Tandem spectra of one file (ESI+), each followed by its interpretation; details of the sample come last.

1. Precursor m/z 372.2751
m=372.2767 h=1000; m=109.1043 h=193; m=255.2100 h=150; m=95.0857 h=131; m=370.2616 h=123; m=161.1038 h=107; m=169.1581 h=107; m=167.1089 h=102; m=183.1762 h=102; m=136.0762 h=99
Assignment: Best ion formula, uncertain: C20H38NO5+. This spectrum alone may not be enough to confirm it. Elutes at 4.4 min.

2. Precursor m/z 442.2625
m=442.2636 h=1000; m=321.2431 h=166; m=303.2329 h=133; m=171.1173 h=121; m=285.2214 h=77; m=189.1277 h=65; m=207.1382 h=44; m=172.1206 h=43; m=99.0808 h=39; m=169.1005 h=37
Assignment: Likely formula C23H39NO5S ([M+H]+, ion C23H40NO5S+). Confidence 0.83. Elutes at 4.5 min.
Peak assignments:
  99.0808 C6H11O+
  169.1005 C13H13+
  171.1173 C13H15+
  189.1277 C13H17O+
  207.1382 C13H19O2+
  442.2636 C23H40NO5S+ (precursor)

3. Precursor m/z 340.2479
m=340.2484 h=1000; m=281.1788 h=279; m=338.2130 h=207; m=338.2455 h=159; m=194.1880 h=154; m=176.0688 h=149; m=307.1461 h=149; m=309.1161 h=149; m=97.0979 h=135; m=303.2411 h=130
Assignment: Best ion formula, uncertain: C19H34NO4+. A better scan would help confirm this. Elutes at 4.4 min.

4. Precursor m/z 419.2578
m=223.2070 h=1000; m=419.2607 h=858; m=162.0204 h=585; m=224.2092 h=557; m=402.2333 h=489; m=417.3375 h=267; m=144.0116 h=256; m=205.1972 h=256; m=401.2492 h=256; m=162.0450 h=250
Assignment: Mass differences fit NH3 to 402.2333, H2O to 401.2492. Elutes at 4.9 min.

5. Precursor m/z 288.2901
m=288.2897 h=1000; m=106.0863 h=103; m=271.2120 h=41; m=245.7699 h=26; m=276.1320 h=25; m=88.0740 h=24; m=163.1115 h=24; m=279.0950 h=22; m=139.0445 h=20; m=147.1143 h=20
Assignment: Best ion formula, uncertain: C17H38NO2+. Elutes at 4.8 min.

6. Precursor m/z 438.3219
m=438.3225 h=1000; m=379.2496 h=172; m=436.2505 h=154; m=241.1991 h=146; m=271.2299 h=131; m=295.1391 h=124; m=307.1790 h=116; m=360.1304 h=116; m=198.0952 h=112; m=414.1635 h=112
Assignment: Best ion formula, uncertain: C25H44NO5+. A better scan would help confirm this. Elutes at 5.5 min.

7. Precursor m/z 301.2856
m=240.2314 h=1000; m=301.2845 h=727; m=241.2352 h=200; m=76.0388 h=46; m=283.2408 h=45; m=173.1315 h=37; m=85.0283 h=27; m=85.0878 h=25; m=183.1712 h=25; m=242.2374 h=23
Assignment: Tentatively lauramidopropyl dimethylamine oxide, CCCCCCCCCCCC(=O)NCCC[N+](C)(C)[O-] or a related isomer (C17H36N2O2, [M+H]+). Confidence 0.61. Elutes at 4.7 min.
Peak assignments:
  76.0388 C2H6NO2+
  240.2314 C15H30NO+ (C2H7NO lost)
  301.2845 C17H37N2O2+ (precursor)
Structure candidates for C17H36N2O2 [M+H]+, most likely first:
  lauramidopropyl dimethylamine oxide, CCCCCCCCCCCC(=O)NCCC[N+](C)(C)[O-] 0.61
  other 0.39

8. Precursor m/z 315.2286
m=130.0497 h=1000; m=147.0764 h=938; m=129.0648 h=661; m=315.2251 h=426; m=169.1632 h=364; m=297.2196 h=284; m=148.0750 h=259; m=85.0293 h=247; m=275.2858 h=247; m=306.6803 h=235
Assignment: Best ion formula, uncertain: C16H31N2O4+. Confidence 0.65. Elutes at 4.4 min.
Peak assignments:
  85.0293 C4H5O2+
  129.0648 C5H9N2O2+
  130.0497 C5H8NO3+
  147.0764 C5H11N2O3+
  148.0750 C9H10NO+
  297.2196 C16H29N2O3+ (H2O lost)
  315.2251 C16H31N2O4+ (precursor)
Structure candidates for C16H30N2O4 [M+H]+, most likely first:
  5-amino-5-oxo-2-(undecanoylamino)pentanoic acid, CCCCCCCCCCC(=O)NC(CCC(N)=O)C(=O)O 0.29
  other 0.71

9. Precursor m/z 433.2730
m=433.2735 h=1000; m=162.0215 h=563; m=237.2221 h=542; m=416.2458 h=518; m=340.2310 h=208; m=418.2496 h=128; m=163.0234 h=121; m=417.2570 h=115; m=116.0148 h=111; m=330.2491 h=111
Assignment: Mass differences fit NH3 to 416.2458. Elutes at 5.1 min.

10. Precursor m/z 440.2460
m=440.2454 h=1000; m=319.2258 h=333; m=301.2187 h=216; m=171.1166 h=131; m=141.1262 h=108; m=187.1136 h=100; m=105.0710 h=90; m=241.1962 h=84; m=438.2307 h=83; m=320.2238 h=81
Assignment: Best ion formula, uncertain: C23H38NO5S+. A better scan would help confirm this. Confidence 0.82. Elutes at 4.3 min.
Peak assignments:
  105.0710 C8H9+
  141.1262 C9H17O+
  171.1166 C13H15+
  319.2258 C20H31O3+
  440.2454 C23H38NO5S+ (precursor)
Structure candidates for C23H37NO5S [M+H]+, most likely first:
  14,15-LTE4 (LMFA03020033), CCCCCC(O)C(C=CC=CC=CCC=CCCCC(=O)O)SCC(N)C(=O)O 0.22
  other 0.78

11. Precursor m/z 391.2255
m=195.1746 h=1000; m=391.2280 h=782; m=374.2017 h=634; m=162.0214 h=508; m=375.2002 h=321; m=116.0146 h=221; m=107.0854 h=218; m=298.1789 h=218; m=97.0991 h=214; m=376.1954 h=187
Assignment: Mass differences fit NH3 to 374.2017. Elutes at 4.4 min.

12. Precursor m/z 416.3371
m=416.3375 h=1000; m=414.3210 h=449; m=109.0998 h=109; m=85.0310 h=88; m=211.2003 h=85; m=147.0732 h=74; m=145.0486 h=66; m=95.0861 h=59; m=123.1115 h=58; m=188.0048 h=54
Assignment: Formula candidates: C23H46NO5+ (41% of fragment height). Elutes at 5.3 min.

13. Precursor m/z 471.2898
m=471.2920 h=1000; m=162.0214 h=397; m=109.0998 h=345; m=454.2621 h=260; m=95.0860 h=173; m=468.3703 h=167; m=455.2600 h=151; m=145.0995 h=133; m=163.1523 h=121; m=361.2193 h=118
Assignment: Mass differences fit NH3 to 454.2621. Formula candidates: C24H43N2O5S+ (82% of fragment height). Elutes at 5.1 min.

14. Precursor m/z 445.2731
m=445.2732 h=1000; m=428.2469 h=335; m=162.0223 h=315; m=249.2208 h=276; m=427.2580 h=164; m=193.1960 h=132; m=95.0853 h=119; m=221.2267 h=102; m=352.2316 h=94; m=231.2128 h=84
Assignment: Mass differences fit NH3 to 428.2469. Formula candidates: C22H41N2O5S+ (80% of fragment height). Elutes at 5.2 min.

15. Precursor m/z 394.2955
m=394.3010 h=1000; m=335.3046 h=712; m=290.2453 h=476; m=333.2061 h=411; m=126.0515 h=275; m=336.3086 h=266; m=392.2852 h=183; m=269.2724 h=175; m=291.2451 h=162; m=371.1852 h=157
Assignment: Unassigned. Elutes at 5.2 min.

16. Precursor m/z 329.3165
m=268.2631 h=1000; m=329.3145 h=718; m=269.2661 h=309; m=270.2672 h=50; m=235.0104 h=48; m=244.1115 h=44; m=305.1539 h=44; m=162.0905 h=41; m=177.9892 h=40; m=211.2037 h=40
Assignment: Likely formula C19H40N2O2 ([M+H]+, ion C19H41N2O2+). A better scan would help confirm this. Confidence 0.84. Elutes at 5.3 min.
Peak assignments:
  211.2037 C14H27O+
  268.2631 C17H34NO+ (C2H7NO lost)
  329.3145 C19H41N2O2+ (precursor)
Structure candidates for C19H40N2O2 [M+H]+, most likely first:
  N,N-dimethyl-3-(tetradecanoylamino)propan-1-amine oxide, CCCCCCCCCCCCCC(=O)NCCC[N+](C)(C)[O-] 0.33
  6-(2-hydroxyethylamino)-N-undecylhexanamide, CCCCCCCCCCCNC(=O)CCCCCNCCO 0.03
  other 0.64

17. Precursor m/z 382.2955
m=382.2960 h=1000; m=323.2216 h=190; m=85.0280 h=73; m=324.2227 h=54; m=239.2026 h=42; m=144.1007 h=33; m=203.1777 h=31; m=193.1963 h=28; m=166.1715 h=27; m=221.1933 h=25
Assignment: Best ion formula, uncertain: C22H40NO4+. Confidence 0.83. Elutes at 5.2 min.
Peak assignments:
  85.0280 C4H5O2+
  144.1007 C7H14NO2+
  193.1963 C14H25+
  203.1777 C15H23+
  239.2026 C15H27O2+
  323.2216 C19H31O4+ (C3H9N lost)

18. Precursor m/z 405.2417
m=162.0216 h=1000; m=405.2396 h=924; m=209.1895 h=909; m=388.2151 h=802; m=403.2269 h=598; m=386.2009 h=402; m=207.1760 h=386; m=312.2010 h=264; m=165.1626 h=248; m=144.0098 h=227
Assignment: Mass differences fit NH3 to 388.2151. Formula candidates: C19H37N2O5S+ (87% of fragment height). Top candidate: [M+H]+ of C19H36N2O5S. If C19H37N2O5S+: fragment formulas: 388.2151 C19H34NO5S+, 312.2010 C17H30NO2S+, 209.1895 C14H25O+, 207.1760 C14H23O+, 165.1626 C12H21+, 162.0216 C5H8NO3S+. Elutes at 4.6 min.

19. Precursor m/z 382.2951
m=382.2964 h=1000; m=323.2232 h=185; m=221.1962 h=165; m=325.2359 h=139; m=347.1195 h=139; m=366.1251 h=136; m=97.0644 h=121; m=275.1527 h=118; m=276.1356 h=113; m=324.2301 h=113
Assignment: Best ion formula, uncertain: C22H40NO4+. Elutes at 5.4 min.

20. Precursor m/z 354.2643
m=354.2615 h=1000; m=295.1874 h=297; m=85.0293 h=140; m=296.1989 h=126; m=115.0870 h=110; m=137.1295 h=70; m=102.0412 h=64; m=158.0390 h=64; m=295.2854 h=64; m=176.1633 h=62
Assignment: Best ion formula, uncertain: C20H36NO4+. Confidence 0.64. Elutes at 4.7 min.
Peak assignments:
  85.0293 C4H5O2+
  176.1633 C9H22NO2+
  295.1874 C17H27O4+ (C3H9N lost)
  354.2615 C20H36NO4+ (precursor)

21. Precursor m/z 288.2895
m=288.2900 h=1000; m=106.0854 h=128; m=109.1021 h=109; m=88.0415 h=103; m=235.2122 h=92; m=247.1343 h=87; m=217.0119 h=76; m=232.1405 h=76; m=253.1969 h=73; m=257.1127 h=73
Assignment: Ion formula C17H38NO2+; adduct and structure open. Elutes at 4.9 min.

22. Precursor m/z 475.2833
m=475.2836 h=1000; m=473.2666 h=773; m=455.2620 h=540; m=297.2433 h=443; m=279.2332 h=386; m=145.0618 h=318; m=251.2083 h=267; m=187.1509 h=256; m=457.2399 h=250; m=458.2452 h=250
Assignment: Likely formula C23H42N2O6S ([M+H]+, ion C23H43N2O6S+). A better scan would help confirm this. Confidence 0.76. Elutes at 4.3 min.
Peak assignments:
  145.0618 C5H9N2O3+
  187.1509 C11H23S+
  279.2332 C18H31O2+
  297.2433 C18H33O3+
  475.2836 C23H43N2O6S+ (precursor)

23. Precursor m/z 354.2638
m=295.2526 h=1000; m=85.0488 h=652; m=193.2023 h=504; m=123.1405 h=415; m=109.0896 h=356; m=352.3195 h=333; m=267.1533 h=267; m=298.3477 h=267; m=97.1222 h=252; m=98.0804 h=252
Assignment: Best ion formula, uncertain: C20H36NO4+. Elutes at 4.7 min.

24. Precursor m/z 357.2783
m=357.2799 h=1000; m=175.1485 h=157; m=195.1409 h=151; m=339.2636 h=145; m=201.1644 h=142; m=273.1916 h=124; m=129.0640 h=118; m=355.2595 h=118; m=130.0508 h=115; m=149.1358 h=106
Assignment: Best ion formula, uncertain: C24H37O2+. Elutes at 5.3 min.

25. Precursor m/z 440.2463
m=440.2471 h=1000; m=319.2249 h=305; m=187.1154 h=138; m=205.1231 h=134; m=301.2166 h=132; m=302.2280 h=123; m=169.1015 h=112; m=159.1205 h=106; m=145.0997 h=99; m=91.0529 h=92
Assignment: Best ion formula, uncertain: C23H38NO5S+. A better scan would help confirm this. Confidence 0.82. Elutes at 4.4 min.
Peak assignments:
  91.0529 C7H7+
  145.0997 C11H13+
  159.1205 C9H19S+
  169.1015 C13H13+
  187.1154 C10H19OS+
  205.1231 C13H17O2+
  319.2249 C20H31O3+
  440.2471 C23H38NO5S+ (precursor)
Structure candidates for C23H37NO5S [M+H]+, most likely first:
  14,15-LTE4 (LMFA03020033), CCCCCC(O)C(C=CC=CC=CCC=CCCCC(=O)O)SCC(N)C(=O)O 0.22
  other 0.78

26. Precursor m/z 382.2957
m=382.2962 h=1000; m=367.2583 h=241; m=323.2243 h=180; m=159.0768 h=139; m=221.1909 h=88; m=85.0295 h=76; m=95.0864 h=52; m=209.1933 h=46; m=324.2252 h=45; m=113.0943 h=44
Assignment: Best ion formula, uncertain: C22H40NO4+. Elutes at 5.2 min.

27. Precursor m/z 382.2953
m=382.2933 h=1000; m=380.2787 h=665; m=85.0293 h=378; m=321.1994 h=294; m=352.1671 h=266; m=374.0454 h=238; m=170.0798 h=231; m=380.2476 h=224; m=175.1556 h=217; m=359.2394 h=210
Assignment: Best ion formula, uncertain: C22H40NO4+. Much of the strong signal is not assigned to this ion. Elutes at 5.0 min.

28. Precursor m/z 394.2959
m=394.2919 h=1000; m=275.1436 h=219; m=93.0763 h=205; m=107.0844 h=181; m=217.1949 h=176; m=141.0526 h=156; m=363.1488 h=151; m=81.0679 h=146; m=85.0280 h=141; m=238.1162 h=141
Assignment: Best ion formula, uncertain: C21H41NNaO4+. Another ion of the same compound would help confirm this. Elutes at 5.4 min.

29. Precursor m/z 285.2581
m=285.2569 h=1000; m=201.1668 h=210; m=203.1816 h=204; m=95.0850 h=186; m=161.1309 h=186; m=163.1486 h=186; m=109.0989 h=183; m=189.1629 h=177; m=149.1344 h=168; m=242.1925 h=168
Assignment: Best ion formula, uncertain: C21H33+. Elutes at 4.5 min.

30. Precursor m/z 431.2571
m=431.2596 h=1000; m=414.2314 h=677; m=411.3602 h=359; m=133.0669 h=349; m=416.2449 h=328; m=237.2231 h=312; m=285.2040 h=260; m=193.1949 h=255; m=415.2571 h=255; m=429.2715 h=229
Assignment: Mass differences fit NH3 to 414.2314. Elutes at 5.0 min.

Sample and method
Source: Homo sapiens
Mass spectrometer: maXis
Study design: Healthy volunteers wore silver-threaded (X-Static) and non-silver T-shirts in alternating phases over about 11 weeks. Skin swabs from armpits, chest and back, plus shirt swabs, were profiled by LC-MS/MS to see how silver clothing changes skin chemistry and microbiome.
Run details: material: skin swab, armpit; method: reverse phase C18, positive ESI, Maxis Impact II; time: Week 7; clinical group: healthy
Study: Lululemon clothes study
